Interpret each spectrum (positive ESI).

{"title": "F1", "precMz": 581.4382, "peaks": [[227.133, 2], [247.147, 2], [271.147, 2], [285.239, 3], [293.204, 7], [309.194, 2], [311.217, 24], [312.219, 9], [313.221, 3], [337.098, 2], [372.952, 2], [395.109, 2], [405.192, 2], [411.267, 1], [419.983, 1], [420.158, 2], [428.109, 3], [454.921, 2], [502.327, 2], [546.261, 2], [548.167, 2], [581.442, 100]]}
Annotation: Ion formula probably C32H62NaO7+. Retention 7.6 min.

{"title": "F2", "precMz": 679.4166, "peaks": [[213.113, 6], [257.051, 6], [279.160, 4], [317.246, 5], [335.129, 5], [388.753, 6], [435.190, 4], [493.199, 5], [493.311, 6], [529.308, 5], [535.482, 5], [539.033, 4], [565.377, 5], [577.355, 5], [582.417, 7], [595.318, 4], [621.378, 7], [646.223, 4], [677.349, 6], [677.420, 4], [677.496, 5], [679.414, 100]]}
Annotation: Ion formula probably C39H60NaO8+. Another ion of the same compound would help confirm this. Retention 8.3 min.

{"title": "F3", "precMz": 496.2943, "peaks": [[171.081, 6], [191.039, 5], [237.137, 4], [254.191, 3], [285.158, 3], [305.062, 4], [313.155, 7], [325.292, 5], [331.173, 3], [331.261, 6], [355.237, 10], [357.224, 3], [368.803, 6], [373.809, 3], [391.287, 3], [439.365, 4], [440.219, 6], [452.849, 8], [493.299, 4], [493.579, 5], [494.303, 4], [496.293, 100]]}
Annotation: Ion formula probably C28H44NNaO3P+. Another ion of the same compound would help confirm this. Retention 8.7 min.

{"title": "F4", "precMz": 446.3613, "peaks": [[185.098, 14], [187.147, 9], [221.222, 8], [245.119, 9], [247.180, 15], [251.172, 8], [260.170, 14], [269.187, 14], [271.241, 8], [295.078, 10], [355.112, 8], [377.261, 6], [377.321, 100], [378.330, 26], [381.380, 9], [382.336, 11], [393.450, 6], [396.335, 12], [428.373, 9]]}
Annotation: Ion formula probably C28H48NO3+. Retention 9.0 min.

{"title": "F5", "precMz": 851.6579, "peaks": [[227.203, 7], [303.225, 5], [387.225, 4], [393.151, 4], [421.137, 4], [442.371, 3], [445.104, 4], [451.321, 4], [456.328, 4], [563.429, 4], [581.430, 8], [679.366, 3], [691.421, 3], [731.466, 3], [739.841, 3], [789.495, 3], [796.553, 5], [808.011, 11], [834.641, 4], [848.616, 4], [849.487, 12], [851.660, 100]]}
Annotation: Ion formula probably C48H92NaO10+. Another ion of the same compound would help confirm this. Retention 9.0 min.

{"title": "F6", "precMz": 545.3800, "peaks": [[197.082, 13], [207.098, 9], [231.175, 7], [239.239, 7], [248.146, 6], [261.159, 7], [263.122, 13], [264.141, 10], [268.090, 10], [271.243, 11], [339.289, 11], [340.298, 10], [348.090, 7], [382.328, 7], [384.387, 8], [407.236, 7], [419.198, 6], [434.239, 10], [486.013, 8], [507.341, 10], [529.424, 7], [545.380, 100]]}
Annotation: Ion formula probably C31H54NaO6+. Another ion of the same compound would help confirm this. Retention 9.2 min.

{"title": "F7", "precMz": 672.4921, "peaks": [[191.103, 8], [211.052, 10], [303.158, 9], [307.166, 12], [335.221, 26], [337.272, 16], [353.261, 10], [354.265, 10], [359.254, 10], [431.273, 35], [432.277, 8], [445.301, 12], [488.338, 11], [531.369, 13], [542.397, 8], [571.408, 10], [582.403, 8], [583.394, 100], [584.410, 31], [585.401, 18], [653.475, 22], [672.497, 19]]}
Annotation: Ion formula probably C37H71NO7P+. Another ion of the same compound would help confirm this. Retention 9.9 min.

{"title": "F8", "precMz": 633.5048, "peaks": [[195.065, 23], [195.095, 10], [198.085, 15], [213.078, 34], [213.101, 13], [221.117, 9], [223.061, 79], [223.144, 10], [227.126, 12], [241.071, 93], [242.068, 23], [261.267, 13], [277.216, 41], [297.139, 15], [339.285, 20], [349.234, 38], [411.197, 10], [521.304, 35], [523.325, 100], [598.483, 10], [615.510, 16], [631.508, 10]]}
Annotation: Ion formula probably C39H69O6+. This scan alone may not settle the call. Retention 10.2 min.

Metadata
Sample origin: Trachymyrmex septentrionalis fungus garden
Instrument: maXis
Material: fungus garden
Method: C18 reversed phase, ESI, maXis Q-TOF
Extract: dichloromethane/methanol
Project: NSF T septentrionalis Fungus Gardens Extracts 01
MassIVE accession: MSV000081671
